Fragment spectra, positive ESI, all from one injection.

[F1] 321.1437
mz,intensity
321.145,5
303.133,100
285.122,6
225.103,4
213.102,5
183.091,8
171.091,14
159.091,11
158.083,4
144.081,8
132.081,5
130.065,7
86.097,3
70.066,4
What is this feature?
Ion formula probably C16H21N2O5+. The call may need more than this one scan. Estimated probability 0.69. tR 393 s.
Assigned peaks: 321.145 = precursor; 303.133 = C16H19N2O4+ (H2O lost); 213.102 = C13H13N2O+; 183.091 = C12H11N2+; 171.091 = C11H11N2+; 159.091 = C10H11N2+; 144.081 = C10H10N+; 132.081 = C9H10N+; 130.065 = C9H8N+; 70.066 = C4H8N+
Chance of each structure for C16H20N2O5 [M+H]+: NC(Cc1cn(C2CC(O)C(CO)O2)c2ccccc12)C(=O)O (in silico): 0.12; something else: 0.88

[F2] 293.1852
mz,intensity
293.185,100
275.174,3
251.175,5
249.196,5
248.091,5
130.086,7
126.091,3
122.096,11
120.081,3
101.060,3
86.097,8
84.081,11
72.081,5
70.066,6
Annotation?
[M+H]+ of C16H24N2O3; best candidate, uncertain: CC(=O)NC(CCCCNCCc1ccccc1)C(=O)O. Estimated probability 0.55. tR 393 s.
Assigned peaks: 293.185 = precursor; 275.174 = C16H23N2O2+ (H2O lost); 251.175 = C14H23N2O2+ (C2H2O lost); 249.196 = C15H25N2O+ (CO2 lost); 130.086 = C6H12NO2+; 126.091 = C7H12NO+; 122.096 = C8H12N+; 120.081 = C8H10N+; 101.060 = C5H9O2+; 86.097 = C5H12N+; 84.081 = C5H10N+; 72.081 = C4H10N+; 70.066 = C4H8N+
Chance of each structure for C16H24N2O3 [M+H]+: CC(=O)NC(CCCCNCCc1ccccc1)C(=O)O: 0.55; CC(=O)NCCCCCNC(Cc1ccccc1)C(=O)O (in silico): 0.07; something else: 0.38

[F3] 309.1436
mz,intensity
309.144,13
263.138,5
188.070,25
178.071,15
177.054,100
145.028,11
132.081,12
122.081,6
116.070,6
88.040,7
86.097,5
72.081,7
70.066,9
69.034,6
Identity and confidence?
[M+H]+ of C15H20N2O5; best candidate, uncertain: O=C(O)C(Cc1c[nH]c2ccccc12)NCC(O)C(O)CO. Likely class: Carboxylic acids and derivatives. Estimated probability 0.57. tR 394 s.
Assigned peaks: 309.144 = precursor; 263.138 = C14H19N2O3+ (CH2O2 lost); 188.070 = C11H10NO2+; 178.071 = C6H12NO5+; 177.054 = C10H9O3+; 145.028 = C9H5O2+; 132.081 = C9H10N+; 122.081 = C4H12NO3+; 116.070 = C5H10NO2+; 88.040 = C3H6NO2+; 86.097 = C5H12N+; 72.081 = C4H10N+; 70.066 = C4H8N+; 69.034 = C4H5O+
Chance of each structure for C15H20N2O5 [M+H]+: O=C(O)C(Cc1c[nH]c2ccccc12)NCC(O)C(O)CO: 0.57; something else: 0.43

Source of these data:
Organism: Mus musculus
Study design: Study of the effect of hyperoside (hyperin) on lipid metabolism in high-fat diet fed mice, using a multi-omics strategy including metabolomics, transcriptomics and gut flora analysis.
This injection: treatment: high-fat diet
Project: The effect of Hyperoside in High-fat Fed mus on Metabolism
